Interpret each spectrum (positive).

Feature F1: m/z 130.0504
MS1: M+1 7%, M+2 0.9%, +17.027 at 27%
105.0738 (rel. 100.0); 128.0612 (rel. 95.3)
Best ion formula, uncertain: C5H8NO3+. This scan alone may not settle the call. Retention time: 159 s. Energy setting: 15.

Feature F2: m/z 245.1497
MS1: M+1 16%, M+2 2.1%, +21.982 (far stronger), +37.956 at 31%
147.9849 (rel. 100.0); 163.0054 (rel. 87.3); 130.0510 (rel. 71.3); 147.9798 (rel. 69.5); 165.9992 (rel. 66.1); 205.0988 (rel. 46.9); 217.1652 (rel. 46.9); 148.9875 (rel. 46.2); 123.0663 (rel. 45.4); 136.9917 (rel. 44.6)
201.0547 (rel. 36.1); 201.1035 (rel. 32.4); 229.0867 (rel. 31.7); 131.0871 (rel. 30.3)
Best ion formula, uncertain: C11H21N2O4+. Another ion of the same compound would help confirm this. Much of the strong signal is not assigned to this ion. Retention time: 159 s. Energy setting: 15.

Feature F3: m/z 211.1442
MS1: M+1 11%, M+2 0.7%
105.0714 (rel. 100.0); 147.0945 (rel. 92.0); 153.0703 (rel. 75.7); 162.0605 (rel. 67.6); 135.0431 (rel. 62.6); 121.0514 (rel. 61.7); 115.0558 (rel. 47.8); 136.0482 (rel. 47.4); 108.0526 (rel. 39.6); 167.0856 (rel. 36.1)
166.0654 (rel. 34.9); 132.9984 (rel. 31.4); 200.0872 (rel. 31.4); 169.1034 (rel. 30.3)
Best ion formula, uncertain: C11H19N2O2+. This scan alone may not settle the call. Much of the strong signal is not assigned to this ion. Retention time: 163 s. Energy setting: 15.

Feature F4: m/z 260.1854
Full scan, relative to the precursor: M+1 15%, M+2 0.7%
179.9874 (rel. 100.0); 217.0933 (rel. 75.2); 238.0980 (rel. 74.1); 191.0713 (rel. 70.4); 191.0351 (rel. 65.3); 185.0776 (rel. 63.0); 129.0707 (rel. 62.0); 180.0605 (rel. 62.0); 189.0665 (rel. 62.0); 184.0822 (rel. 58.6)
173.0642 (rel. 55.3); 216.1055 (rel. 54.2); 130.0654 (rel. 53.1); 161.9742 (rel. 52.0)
Formula: undetermined. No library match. Retention time: 163 s. Energy setting: 15.

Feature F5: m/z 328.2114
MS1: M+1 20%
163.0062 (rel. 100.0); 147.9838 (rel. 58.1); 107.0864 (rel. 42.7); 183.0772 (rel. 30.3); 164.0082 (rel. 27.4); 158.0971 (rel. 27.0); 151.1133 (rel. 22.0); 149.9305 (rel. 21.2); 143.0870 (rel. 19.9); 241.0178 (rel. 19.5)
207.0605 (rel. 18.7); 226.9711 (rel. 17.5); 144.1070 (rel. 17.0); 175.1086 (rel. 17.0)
By mass alone: 158.0971 C11H12N+, 151.1133 C10H15O+, 107.0864 C8H11+. Formula: undetermined. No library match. Retention time: 166 s. Energy setting: 15.

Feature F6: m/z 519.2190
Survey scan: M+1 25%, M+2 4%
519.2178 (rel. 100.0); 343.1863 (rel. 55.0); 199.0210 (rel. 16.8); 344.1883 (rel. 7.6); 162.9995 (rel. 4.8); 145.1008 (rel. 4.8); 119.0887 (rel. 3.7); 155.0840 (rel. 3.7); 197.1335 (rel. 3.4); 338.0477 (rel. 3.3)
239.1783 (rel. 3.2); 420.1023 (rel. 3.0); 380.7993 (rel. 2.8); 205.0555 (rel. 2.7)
Best ion formula, uncertain: C25H36NaO10+. (p = 0.68). Retention time: 169 s. Energy setting: 15.
Annotated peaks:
145.1008 C11H13+
162.9995 C6H4NaO4+
197.1335 C15H17+
199.0210 C6H8NaO6+
343.1863 C19H28NaO4+
519.2178 C25H36NaO10+ (precursor)

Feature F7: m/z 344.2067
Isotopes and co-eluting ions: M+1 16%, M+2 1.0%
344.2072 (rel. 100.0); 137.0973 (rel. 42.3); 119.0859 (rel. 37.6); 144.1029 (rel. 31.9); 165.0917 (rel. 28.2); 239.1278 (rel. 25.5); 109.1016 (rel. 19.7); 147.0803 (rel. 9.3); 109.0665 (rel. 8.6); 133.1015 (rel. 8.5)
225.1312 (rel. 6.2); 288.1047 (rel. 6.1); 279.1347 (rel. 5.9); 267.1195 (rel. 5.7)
Tentatively the lipid CAR 10:2;O2 (C17H29NO6, [M+H]+). This scan alone may not settle the call. (p = 0.57). Retention time: 174 s. Energy setting: 15.
Annotated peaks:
109.1016 C8H13+
119.0859 C9H11+
133.1015 C10H13+
137.0973 C9H13O+
144.1029 C7H14NO2+
147.0803 C10H11O+
165.0917 C10H13O2+
239.1278 C13H19O4+
344.2072 C17H30NO6+ (precursor)

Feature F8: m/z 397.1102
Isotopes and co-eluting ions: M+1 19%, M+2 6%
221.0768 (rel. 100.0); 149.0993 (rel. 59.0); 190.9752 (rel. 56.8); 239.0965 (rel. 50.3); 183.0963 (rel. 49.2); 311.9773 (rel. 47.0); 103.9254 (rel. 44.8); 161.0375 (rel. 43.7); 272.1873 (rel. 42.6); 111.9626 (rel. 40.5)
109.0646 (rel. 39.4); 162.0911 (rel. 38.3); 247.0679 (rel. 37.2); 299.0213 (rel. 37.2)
Precursor loses C6H8O6 to 221.0768. Formula: undetermined. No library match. Retention time: 175 s. Energy setting: 15.

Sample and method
MS platform: Waters SYNAPT G2-S
